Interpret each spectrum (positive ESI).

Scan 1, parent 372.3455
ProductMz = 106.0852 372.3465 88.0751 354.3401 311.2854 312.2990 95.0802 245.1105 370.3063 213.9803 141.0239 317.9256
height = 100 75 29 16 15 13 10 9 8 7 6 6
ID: Ranked ion formulas (unconfirmed): C22H46NO3+ (score 0.47, explains 44%). By mass alone: 106.0852 C4H12NO2+, 88.0751 C4H10NO+. Retention 9.5 min.

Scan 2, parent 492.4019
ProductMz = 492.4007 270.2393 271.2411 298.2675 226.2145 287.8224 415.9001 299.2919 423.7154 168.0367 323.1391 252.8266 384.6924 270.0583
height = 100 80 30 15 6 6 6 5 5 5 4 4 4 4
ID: Tentative composition C28H55NNaO4+. This ion alone may not settle the call. Retention 11.8 min.

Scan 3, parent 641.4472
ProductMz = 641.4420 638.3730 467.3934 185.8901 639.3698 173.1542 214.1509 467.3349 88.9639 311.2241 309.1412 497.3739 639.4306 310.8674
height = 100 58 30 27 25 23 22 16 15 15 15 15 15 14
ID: By mass alone: 173.1542 C10H21O2+. Retention 12.5 min.

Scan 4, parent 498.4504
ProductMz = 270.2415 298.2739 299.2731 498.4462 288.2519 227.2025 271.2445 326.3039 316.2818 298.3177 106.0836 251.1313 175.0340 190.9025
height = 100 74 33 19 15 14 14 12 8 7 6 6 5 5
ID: Ranked ion formulas (unconfirmed): C30H60NO4+ (score 0.65, explains 45%). Under C30H60NO4+: main product ions: 298.2739 C18H36NO2+, 270.2415 C16H32NO2+. Retention 12.6 min.

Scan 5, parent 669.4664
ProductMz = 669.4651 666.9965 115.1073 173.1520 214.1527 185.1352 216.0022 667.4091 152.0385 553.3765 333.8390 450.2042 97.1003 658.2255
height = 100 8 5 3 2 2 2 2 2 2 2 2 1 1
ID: By mass alone: 97.1003 C7H13+. Retention 12.7 min.

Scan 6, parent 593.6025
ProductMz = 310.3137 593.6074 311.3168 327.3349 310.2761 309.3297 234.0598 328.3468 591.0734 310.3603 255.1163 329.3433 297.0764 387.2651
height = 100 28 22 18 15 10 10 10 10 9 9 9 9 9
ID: Tentative composition C38H77N2O2+. A better scan would help confirm this. Much of the strong signal is not assigned to this ion. Retention 13.0 min.

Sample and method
MS platform: maXis 4G
Study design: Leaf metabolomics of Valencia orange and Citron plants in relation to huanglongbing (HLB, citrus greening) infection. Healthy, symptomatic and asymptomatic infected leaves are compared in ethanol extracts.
Run details: run type: blank
Title: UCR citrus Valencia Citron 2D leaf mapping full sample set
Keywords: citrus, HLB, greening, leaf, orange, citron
